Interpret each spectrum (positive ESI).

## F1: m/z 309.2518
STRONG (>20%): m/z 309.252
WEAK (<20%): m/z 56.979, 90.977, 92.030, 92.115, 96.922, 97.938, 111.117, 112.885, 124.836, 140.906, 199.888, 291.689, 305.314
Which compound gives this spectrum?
Ion formula probably C16H34N2NaO2+. This ion alone may not settle the call. RT 5.1 min.

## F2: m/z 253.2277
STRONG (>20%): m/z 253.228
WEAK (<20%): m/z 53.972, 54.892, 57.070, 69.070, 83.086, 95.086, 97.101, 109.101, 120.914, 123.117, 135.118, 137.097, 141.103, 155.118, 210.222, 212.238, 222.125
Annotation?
Ion formula probably C15H29N2O+. Estimated probability 0.70. RT 5.1 min.
Assigned peaks: 253.228: C15H29N2O+ precursor; 210.222: C14H28N+ loss of HNCO; 155.118: C8H15N2O+ loss of C7H14; 141.103: C7H13N2O+ loss of C8H16; 137.097: C9H13O+ loss of C6H16N2; 135.118: C10H15+ loss of C5H14N2O; 123.117: C9H15+ loss of C6H14N2O; 109.101: C8H13+ loss of C7H16N2O; 97.101: C7H13+ loss of C8H16N2O; 95.086: C7H11+ loss of C8H18N2O; 83.086: C6H11+ loss of C9H18N2O; 69.070: C5H9+ loss of C10H20N2O; 57.070: C4H9+ loss of C11H20N2O
Possible structures for C15H28N2O [M+H]+ (probability): 2-[2-[(E)-dec-5-enyl]-1,2-dihydroimidazol-3-yl]ethanol, CCCCC=CCCCCC1NC=CN1CCO: 5%; 1-diazopentadecan-2-one, CCCCCCCCCCCCCC(=O)C=[N+]=[N-]: 4%; 2-[2-[(E)-dec-6-enyl]-1,2-dihydroimidazol-3-yl]ethanol, CCCC=CCCCCCC1NC=CN1CCO: 4%; other: 87%

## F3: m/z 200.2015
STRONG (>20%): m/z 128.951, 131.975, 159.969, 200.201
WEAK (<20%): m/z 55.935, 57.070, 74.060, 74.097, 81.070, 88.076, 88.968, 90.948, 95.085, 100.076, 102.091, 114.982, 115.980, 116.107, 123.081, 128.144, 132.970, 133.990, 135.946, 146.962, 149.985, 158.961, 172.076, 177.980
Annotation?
Likely inorganic or metal-containing ion. Estimated probability 0.80. RT 5.1 min.

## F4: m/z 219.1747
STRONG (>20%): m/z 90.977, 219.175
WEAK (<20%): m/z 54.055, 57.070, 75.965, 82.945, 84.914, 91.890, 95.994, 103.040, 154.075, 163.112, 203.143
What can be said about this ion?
Ion formula probably C15H23O+. RT 5.2 min.

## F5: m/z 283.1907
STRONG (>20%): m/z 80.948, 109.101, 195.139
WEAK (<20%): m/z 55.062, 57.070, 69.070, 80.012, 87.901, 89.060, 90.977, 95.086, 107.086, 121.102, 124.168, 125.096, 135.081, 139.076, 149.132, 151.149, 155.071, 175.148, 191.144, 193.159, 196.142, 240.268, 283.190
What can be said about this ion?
Ion C16H27O4+, likely [M+H]+ of C16H26O4; structure open. Estimated probability 0.84. RT 5.2 min.
Assigned peaks: 283.190: C16H27O4+ precursor; 195.139: C12H19O2+ loss of C4H8O2; 193.159: C13H21O+ loss of C3H6O3; 191.144: C13H19O+ loss of C3H8O3; 175.148: C13H19+ loss of C3H8O4; 155.071: C8H11O3+ loss of C8H16O; 151.149: C11H19+ loss of C5H8O4; 149.132: C11H17+ loss of C5H10O4; 139.076: C8H11O2+ loss of C8H16O2; 135.081: C9H11O+ loss of C7H16O3; 125.096: C8H13O+ loss of C8H14O3; 121.102: C9H13+ loss of C7H14O4; 109.101: C8H13+ loss of C8H14O4; 107.086: C8H11+ loss of C8H16O4; 95.086: C7H11+ loss of C9H16O4; 69.070: C5H9+; 57.070: C4H9+

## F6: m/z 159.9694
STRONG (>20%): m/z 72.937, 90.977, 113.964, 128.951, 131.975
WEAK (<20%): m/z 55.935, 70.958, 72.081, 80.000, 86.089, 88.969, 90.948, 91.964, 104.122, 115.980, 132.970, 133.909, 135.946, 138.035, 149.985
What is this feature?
Likely inorganic or metal-containing ion. Estimated probability 0.80. RT 5.2 min.

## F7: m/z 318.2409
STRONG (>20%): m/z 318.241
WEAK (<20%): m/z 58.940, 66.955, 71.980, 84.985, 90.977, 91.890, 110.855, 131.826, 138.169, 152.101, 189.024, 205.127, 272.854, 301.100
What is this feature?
The ion is C18H33NNaO2+. This ion alone may not settle the call. RT 5.2 min.

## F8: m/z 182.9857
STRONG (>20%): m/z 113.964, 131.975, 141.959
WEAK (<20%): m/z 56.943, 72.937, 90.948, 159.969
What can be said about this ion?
Likely inorganic or metal-containing ion. Estimated probability 0.80. RT 5.3 min.

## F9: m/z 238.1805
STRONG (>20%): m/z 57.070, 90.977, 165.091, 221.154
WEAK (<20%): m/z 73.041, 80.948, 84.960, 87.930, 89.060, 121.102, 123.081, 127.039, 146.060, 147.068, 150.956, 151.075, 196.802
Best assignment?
[M+NH4]+ of C14H20O2; best candidate, uncertain: 2,6-Di-tert-butyl-1,4-benzoquinone, CC(C)(C)C1=CC(=O)C=C(C(C)(C)C)C1=O. Estimated probability 0.61. RT 5.3 min.
Assigned peaks: 221.154: C14H21O2+ loss of NH3; 165.091: C10H13O2+ loss of C4H11N; 151.075: C9H11O2+ loss of C5H13N; 123.081: C8H11O+ loss of C6H13NO; 121.102: C9H13+ loss of C5H11NO2; 57.070: C4H9+ loss of C10H15NO2
Possible structures for C14H20O2 [M+NH4]+ (probability): 2,6-Di-tert-butyl-1,4-benzoquinone, CC(C)(C)C1=CC(=O)C=C(C(C)(C)C)C1=O: 61%; CC(C)(C)C1=CC(=O)C(C(C)(C)C)=CC1=O: 12%; other: 27%

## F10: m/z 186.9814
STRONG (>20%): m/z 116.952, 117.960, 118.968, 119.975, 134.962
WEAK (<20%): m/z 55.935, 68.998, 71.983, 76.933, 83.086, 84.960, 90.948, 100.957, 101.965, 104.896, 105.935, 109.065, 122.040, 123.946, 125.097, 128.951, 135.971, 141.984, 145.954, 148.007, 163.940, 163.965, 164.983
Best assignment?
Likely inorganic or metal-containing ion. Estimated probability 0.80. RT 5.3 min.

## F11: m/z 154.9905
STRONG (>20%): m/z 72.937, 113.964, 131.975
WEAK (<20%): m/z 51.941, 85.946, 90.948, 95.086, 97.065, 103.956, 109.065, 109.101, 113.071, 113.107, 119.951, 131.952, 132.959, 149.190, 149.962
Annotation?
Likely inorganic or metal-containing ion. Estimated probability 0.80. RT 5.3 min.

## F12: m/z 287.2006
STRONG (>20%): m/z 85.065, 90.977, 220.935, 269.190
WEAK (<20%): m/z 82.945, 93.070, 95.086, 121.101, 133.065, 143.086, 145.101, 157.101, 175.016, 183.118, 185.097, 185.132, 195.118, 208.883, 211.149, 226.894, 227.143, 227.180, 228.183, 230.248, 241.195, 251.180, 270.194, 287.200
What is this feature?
Ion formula probably C19H27O2+. Some main peaks are unassigned, so the spectrum may be mixed. RT 5.3 min.

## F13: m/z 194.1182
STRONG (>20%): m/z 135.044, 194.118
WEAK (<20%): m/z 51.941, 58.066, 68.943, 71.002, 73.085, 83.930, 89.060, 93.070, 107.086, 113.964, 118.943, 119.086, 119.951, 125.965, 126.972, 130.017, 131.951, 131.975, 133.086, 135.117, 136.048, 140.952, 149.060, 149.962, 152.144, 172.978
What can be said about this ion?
Ion formula probably C11H16NO2+. Estimated probability 0.66. RT 5.3 min.
Assigned peaks: 194.118: C11H16NO2+ precursor; 149.060: C9H9O2+ loss of C2H7N; 135.117: C10H15+ loss of CHNO2; 135.044: C8H7O2+ loss of C3H9N; 119.086: C9H11+ loss of C2H5NO2; 107.086: C8H11+ loss of C3H5NO2; 93.070: C7H9+ loss of C4H7NO2; 58.066: C3H8N+ loss of C8H8O2
Possible structures for C11H16NO2 [M]+ (probability): (3-carboxyphenyl)methyl-trimethylazanium, C[N+](C)(C)Cc1cccc(C(=O)O)c1: 46%; (4-carboxyphenyl)methyl-trimethylazanium, C[N+](C)(C)Cc1ccc(C(=O)O)cc1: 5%; other: 49%

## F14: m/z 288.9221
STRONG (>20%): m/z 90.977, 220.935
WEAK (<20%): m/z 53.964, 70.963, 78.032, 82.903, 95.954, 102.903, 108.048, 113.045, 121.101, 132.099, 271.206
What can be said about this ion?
Likely inorganic or metal-containing ion. Estimated probability 0.65. RT 5.3 min.

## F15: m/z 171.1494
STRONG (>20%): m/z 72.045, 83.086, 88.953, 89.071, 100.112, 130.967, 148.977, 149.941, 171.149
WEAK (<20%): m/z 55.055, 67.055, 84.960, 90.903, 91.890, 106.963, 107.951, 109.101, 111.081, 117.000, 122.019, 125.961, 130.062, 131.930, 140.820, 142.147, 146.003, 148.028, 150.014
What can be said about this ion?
Ion C9H19N2O+, likely [M+H]+ of C9H18N2O; structure open. Estimated probability 0.86. RT 5.4 min.
Assigned peaks: 171.149: C9H19N2O+ precursor; 111.081: C7H11O+ loss of C2H8N2; 109.101: C8H13+ loss of CH6N2O; 100.112: C6H14N+ loss of C3H5NO; 89.071: C3H9N2O+ loss of C6H10; 83.086: C6H11+ loss of C3H8N2O; 72.045: C3H6NO+ loss of C6H13N; 67.055: C5H7+ loss of C4H12N2O; 55.055: C4H7+ loss of C5H12N2O
Possible structures for C9H18N2O [M+H]+ (probability): 3-Cyclohexyl-1,1-dimethylurea, CN(C)C(=O)NC1CCCCC1: 31%; 1-Cyclohexyl-3-ethylurea, CCNC(=O)NC1CCCCC1: 4%; other: 65%

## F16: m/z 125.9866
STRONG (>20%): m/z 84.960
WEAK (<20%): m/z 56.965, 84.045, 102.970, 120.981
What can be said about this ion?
Probably not a sample metabolite as such: calcium adduct ion, CaC3H4NO2+. Estimated probability 0.65. RT 5.4 min.

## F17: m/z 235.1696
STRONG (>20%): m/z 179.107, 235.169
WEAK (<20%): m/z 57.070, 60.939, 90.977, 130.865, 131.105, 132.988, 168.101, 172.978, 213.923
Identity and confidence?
Likely 3,5-Ditert-butyl-4-hydroxybenzaldehyde, CC(C)(C)c1cc(C=O)cc(C(C)(C)C)c1O (C15H22O2, [M+H]+). Estimated probability 0.82. RT 5.4 min.
Assigned peaks: 235.169: C15H23O2+ precursor; 179.107: C11H15O2+ from *c1cc(C=O)cc(C(C)(C)C)c1O; 57.070: C4H9+ from *C(C)(C)C
Possible structures for C15H22O2 [M+H]+ (probability): 3,5-Ditert-butyl-4-hydroxybenzaldehyde, CC(C)(C)c1cc(C=O)cc(C(C)(C)C)c1O: 82%; 3,5-Di-tert-butylsalicylaldehyde, CC(C)(C)c1cc(C=O)c(O)c(C(C)(C)C)c1: 8%; other: 10%

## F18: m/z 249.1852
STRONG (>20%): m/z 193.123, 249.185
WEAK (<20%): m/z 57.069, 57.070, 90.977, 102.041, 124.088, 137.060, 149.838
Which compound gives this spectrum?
Likely 3',5'-Bis(tert-butyl)-4'-hydroxyacetophenone, CC(=O)c1cc(C(C)(C)C)c(O)c(C(C)(C)C)c1 (C16H24O2, [M+H]+). Estimated probability 0.73. RT 5.4 min.
Assigned peaks: 249.185: C16H25O2+ precursor; 193.123: C12H17O2+ from *c1cc(C(C)=O)cc(C(C)(C)C)c1O; 137.060: C8H9O2+ loss of C8H16; 57.070: C4H9+ from *C(C)(C)C; 57.069: C4H9+ from *C(C)(C)C
Possible structures for C16H24O2 [M+H]+ (probability): 3',5'-Bis(tert-butyl)-4'-hydroxyacetophenone, CC(=O)c1cc(C(C)(C)C)c(O)c(C(C)(C)C)c1: 73%; 1-(3,5-ditert-butyl-2-hydroxyphenyl)ethanone, CC(=O)c1cc(C(C)(C)C)cc(C(C)(C)C)c1O: 3%; 7-tert-butyl-2,2,8-trimethyl-3,4-dihydrochromen-6-ol, Cc1c2c(cc(O)c1C(C)(C)C)CCC(C)(C)O2: 3%; other: 21%

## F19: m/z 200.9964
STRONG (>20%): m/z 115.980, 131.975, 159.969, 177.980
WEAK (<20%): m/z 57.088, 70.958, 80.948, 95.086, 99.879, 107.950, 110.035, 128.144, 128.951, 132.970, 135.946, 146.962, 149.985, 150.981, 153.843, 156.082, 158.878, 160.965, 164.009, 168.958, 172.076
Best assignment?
Likely inorganic or metal-containing ion. Estimated probability 0.80. RT 5.4 min.
